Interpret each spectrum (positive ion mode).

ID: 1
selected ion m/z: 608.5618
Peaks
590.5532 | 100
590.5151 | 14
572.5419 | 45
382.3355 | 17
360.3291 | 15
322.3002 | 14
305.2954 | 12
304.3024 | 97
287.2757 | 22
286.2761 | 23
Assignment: Probably Cer 38:2;O3, C38H73NO4, as [M+H]+. (p = 0.83). It comes off at 699 s.
Fragment ions: 590.5532: C38H72NO3+ (H2O lost) | 572.5419: C38H70NO2+ (2 H2O lost) | 382.3355: C23H44NO3+ | 304.3024: C21H38N+ | 287.2757: C21H35+ | 286.2761: C17H36NO2+

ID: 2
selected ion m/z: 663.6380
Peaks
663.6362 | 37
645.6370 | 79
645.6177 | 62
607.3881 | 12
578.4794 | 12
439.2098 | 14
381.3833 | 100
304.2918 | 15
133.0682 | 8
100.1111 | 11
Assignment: Ion formula probably C42H83N2O3+. A better scan would help confirm this. (p = 0.73). It comes off at 699 s.
Fragment ions: 663.6362: C42H83N2O3+ (precursor) | 645.6370: C42H81N2O2+ (H2O lost) | 381.3833: C24H49N2O+ | 100.1111: C6H14N+

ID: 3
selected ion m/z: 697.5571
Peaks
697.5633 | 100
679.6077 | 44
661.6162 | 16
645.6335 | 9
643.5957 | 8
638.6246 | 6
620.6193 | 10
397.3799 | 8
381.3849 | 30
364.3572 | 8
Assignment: Unknown. It comes off at 703 s.

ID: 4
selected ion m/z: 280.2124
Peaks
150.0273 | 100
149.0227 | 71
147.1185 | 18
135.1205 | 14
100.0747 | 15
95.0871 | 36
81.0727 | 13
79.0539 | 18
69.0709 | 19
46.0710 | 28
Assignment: Small ions: 95.0871 C7H11+, 69.0709 C5H9+. It comes off at 704 s.

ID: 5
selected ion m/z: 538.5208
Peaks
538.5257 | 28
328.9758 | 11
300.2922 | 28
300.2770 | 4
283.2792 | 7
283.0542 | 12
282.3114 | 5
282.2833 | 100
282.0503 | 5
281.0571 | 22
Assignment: Ion formula probably C34H68NO3+. A better scan would help confirm this. Some main peaks are unassigned, so the spectrum may be mixed. It comes off at 704 s.

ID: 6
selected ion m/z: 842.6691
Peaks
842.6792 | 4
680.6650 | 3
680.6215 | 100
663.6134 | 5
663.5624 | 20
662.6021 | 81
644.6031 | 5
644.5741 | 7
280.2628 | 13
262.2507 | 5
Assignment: Tentatively the lipid HexCer 42:2;O4 (C48H91NO10, [M+H]+). (p = 0.53). It comes off at 704 s.
Fragment ions: 842.6792: C48H92NO10+ (precursor) | 680.6215: C42H82NO5+ | 663.6134: C46H79O2+ | 663.5624: C41H75O6+ | 644.6031: C42H78NO3+ | 280.2628: C18H34NO+

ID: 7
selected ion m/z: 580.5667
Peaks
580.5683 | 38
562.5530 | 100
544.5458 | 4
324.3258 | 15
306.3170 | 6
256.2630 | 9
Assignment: Tentatively the lipid Cer 37:1;O2 (C37H73NO3, [M+H]+). (p = 0.54). It comes off at 705 s.
Fragment ions: 580.5683: C37H74NO3+ (precursor) | 562.5530: C37H72NO2+ (H2O lost) | 324.3258: C21H42NO+ | 306.3170: C21H40N+ | 256.2630: C16H34NO+

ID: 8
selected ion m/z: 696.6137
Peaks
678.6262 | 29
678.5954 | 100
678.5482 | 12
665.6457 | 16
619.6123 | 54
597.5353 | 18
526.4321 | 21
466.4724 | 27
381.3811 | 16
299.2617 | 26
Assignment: Ion formula probably C42H82NO6+. A better scan would help confirm this. It comes off at 706 s.

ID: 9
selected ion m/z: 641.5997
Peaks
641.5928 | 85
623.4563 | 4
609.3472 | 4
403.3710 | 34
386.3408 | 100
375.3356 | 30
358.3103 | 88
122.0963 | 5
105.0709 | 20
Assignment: Ion C42H77N2O2+, likely [M+H]+ of C42H76N2O2; structure open. (p = 0.88). It comes off at 707 s.
Candidates for C42H76N2O2 [M+H]+, with the chance of each: CCCCCCCCCCCCCCCCCC(=O)NCc1cccc(CNC(=O)CCCCCCCCCCCCCCC)c1 (in silico), p=21% | not listed, p=79%
Fragment ions: 641.5928: C42H77N2O2+ (precursor) | 403.3710: C26H47N2O+ | 386.3408: C26H44NO+ | 375.3356: C24H43N2O+ | 358.3103: C24H40NO+ | 122.0963: C8H12N+ | 105.0709: C8H9+

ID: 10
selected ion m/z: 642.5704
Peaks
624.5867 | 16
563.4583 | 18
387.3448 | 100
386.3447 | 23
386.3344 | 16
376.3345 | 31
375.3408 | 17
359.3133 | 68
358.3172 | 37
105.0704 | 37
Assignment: Small ions: 105.0704 C8H9+. It comes off at 707 s.

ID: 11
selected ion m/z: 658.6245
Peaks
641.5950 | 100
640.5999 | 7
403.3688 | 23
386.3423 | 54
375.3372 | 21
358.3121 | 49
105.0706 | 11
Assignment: Ion formula probably C42H80N3O2+. (p = 0.65). It comes off at 707 s.
Candidates for C42H76N2O2 [M+NH4]+, with the chance of each: CCCCCCCCCCCCCCCCCC(=O)NCc1cccc(CNC(=O)CCCCCCCCCCCCCCC)c1 (in silico), p=20% | not listed, p=80%
Fragment ions: 641.5950: C42H77N2O2+ (NH3 lost) | 403.3688: C26H47N2O+ | 386.3423: C26H44NO+ | 375.3372: C24H43N2O+ | 358.3121: C24H40NO+ | 105.0706: C8H9+

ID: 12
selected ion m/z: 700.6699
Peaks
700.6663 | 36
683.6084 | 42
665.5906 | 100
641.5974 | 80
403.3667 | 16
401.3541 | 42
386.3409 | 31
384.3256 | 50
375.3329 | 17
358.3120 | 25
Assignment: Precursor loses C3H9N to 641.5974. It comes off at 709 s.

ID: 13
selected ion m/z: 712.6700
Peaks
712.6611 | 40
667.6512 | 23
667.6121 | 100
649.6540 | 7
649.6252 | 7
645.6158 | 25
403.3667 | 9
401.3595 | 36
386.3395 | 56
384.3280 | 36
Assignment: Precursor loses CH3NO to 667.6512, C2H7N to 667.6121. It comes off at 709 s.

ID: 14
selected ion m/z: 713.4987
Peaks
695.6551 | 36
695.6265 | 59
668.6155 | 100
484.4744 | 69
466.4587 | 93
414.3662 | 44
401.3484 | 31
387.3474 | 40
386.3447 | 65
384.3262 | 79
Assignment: No confident match or formula. It comes off at 709 s.

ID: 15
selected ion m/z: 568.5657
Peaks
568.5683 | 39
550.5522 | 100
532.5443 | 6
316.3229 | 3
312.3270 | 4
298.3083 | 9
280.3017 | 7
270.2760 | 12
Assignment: Tentatively the lipid Cer 36:0;O2 (C36H73NO3, [M+H]+). (p = 0.69). It comes off at 712 s.
Fragment ions: 568.5683: C36H74NO3+ (precursor) | 550.5522: C36H72NO2+ (H2O lost) | 532.5443: C36H70NO+ (2 H2O lost) | 298.3083: C19H40NO+ | 280.3017: C19H38N+

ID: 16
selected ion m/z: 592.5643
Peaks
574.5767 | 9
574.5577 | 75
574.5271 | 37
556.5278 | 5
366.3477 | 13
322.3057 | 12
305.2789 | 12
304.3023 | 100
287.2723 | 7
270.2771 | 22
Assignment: Tentatively the lipid Cer 38:2;O2 (C38H73NO3, [M+H]+). A better scan would help confirm this. (p = 0.66). It comes off at 712 s.
Fragment ions: 574.5577: C38H72NO2+ (H2O lost) | 304.3023: C21H38N+ | 287.2723: C21H35+ | 270.2771: C17H36NO+

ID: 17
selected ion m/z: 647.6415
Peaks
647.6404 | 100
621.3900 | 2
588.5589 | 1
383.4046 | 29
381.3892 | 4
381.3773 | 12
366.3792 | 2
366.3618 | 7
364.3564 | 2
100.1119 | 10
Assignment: Composition C42H83N2O2+; not identified further. A better scan would help confirm this. It comes off at 712 s.

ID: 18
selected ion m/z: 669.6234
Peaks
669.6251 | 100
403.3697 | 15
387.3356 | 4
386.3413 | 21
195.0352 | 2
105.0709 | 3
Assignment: Ion C42H82N2NaO2+, likely [M+Na]+ of C42H82N2O2; structure open. Class: Fatty Acyls. This ion alone may not settle the call. (p = 0.86). It comes off at 712 s.
Fragment ions: 669.6251: C42H82N2NaO2+ (precursor) | 387.3356: C23H44N2NaO+ | 386.3413: C24H45NNaO+ | 105.0709: C8H9+

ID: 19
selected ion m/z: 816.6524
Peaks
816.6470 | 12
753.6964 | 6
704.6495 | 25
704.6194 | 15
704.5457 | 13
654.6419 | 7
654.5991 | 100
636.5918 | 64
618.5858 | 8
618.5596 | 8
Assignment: Ion C46H90NO10+, likely [M+H]+ of C46H89NO10; structure open. Class: Sphingolipids. (p = 0.88). It comes off at 715 s.
Fragment ions: 704.6495: C45H86NO4+ | 704.6194: C44H82NO5+ | 654.6419: C41H84NO4+ | 654.5991: C40H80NO5+ | 636.5918: C40H78NO4+ | 618.5858: C40H76NO3+

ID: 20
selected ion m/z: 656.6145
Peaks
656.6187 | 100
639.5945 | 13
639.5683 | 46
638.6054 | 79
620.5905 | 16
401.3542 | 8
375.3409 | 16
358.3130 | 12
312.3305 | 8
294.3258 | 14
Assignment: Ion formula probably C40H82NO5+. A better scan would help confirm this. (p = 0.72). It comes off at 715 s.
Fragment ions: 656.6187: C40H82NO5+ (precursor) | 639.5945: C40H79O5+ (NH3 lost) | 638.6054: C40H80NO4+ (H2O lost) | 358.3130: C24H40NO+

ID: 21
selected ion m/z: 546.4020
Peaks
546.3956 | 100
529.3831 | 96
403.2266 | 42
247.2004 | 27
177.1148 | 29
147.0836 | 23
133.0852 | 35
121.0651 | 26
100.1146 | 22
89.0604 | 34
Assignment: Ion formula probably C29H56NO8+. It comes off at 717 s.

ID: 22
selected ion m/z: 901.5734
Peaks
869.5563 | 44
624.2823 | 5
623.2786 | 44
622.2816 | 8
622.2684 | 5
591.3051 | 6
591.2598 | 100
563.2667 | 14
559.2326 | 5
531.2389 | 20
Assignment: Ion formula probably C56H77N4O6+. Class: Tetrapyrroles and derivatives. (p = 0.68). It comes off at 721 s.
Fragment ions: 869.5563: C55H73N4O5+ (CH4O lost) | 591.2598: C35H35N4O5+ | 563.2667: C34H35N4O4+ | 559.2326: C34H31N4O4+ | 531.2389: C33H31N4O3+

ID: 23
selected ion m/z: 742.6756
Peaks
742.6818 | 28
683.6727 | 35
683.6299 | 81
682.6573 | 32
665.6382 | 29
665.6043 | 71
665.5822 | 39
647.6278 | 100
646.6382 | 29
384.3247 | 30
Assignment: Precursor loses C2H4O2 to 682.6573. It comes off at 723 s.

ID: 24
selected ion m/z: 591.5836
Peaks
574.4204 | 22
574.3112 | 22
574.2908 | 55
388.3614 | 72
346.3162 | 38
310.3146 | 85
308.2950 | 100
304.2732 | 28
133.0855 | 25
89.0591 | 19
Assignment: Ion C38H75N2O2+, likely [M+H]+ of C38H74N2O2; structure open. It comes off at 724 s.

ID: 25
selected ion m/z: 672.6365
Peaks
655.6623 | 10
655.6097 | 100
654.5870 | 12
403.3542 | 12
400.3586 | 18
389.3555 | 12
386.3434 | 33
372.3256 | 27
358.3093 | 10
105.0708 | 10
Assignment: Likely inorganic or metal-containing ion. A better scan would help confirm this. (p = 0.74). It comes off at 724 s.

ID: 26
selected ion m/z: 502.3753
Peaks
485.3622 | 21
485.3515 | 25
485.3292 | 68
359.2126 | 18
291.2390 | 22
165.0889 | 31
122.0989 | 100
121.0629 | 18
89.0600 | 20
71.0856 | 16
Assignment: Precursor loses NH3 to 485.3515. Small ions: 89.0600 C4H9O2+, 71.0856 C5H11+. Possible markers: 89.0600 (polyethylene glycol unit). It comes off at 726 s.

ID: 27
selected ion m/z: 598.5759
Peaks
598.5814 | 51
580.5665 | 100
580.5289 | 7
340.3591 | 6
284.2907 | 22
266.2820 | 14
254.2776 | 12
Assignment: Ion formula probably C37H76NO4+. A better scan would help confirm this. (p = 0.73). It comes off at 726 s.
Fragment ions: 598.5814: C37H76NO4+ (precursor) | 580.5665: C37H74NO3+ (H2O lost) | 340.3591: C22H46NO+

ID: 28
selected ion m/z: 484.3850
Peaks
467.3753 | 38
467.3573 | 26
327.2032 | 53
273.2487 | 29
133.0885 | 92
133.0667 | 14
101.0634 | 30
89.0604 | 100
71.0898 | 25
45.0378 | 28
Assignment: Precursor loses NH3 to 467.3573. Small ions: 89.0604 C4H9O2+. Possible markers: 89.0604 (polyethylene glycol unit). Ranked ion formulas (unconfirmed): C23H55N3O5P+ (50% of fragment height). It comes off at 727 s.

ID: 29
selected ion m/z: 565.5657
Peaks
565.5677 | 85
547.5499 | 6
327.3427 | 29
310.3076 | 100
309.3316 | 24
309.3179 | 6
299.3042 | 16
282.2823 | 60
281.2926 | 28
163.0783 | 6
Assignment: Composition C36H73N2O2+; not identified further. A better scan would help confirm this. It comes off at 727 s.

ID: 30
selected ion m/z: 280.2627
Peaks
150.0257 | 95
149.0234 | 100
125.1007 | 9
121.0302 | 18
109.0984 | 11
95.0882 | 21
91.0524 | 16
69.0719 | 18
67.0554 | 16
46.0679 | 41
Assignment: Small ions: 67.0554 C5H7+. It comes off at 728 s.

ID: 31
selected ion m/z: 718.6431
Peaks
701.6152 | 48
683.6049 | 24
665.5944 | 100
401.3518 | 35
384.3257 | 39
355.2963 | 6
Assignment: Ion C44H84N3O4+, likely [M+NH4]+ of C44H80N2O4; structure open. (p = 0.72). It comes off at 728 s.
Candidates for C44H80N2O4 [M+NH4]+, with the chance of each: CCCCCCC(O)CCCCCCCCCCC(=O)NCc1cccc(CNC(=O)CCCCCCCCCCC(O)CCCCCC)c1, p=30% | CCCCCCC(O)CCCCCCCCCCC(=O)NCc1ccc(CNC(=O)CCCCCCCCCCC(O)CCCCCC)cc1, p=8% | not listed, p=62%
Fragment ions: 701.6152: C44H81N2O4+ (NH3 lost) | 683.6049: C44H79N2O3+ (H2O + NH3 lost) | 665.5944: C44H77N2O2+ (2 H2O + NH3 lost) | 401.3518: C26H45N2O+ | 355.2963: C20H39N2O3+

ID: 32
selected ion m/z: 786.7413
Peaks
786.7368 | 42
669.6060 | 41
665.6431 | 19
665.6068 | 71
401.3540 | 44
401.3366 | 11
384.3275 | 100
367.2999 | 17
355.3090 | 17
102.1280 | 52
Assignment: Small ions: 102.1280 C6H16N+. It comes off at 728 s.

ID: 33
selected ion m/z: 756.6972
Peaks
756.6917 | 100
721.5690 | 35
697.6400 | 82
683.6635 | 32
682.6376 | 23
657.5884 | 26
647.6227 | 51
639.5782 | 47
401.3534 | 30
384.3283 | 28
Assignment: No confident match or formula. It comes off at 728 s.

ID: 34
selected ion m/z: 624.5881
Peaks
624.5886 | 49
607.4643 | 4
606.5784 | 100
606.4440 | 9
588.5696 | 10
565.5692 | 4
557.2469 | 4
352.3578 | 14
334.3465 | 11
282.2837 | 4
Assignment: Tentatively the lipid Cer 39:1;O3 (C39H77NO4, [M+H]+). (p = 0.53). It comes off at 732 s.
Fragment ions: 624.5886: C39H78NO4+ (precursor) | 606.5784: C39H76NO3+ (H2O lost) | 588.5696: C39H74NO2+ (2 H2O lost) | 352.3578: C23H46NO+ | 334.3465: C23H44N+

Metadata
Source given for the study: unidentified soil organisms
Instrument: TripleTOF 5600
Study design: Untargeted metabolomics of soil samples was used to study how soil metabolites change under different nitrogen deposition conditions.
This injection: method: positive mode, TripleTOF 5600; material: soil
Study: Nitrogen deposition soil samples
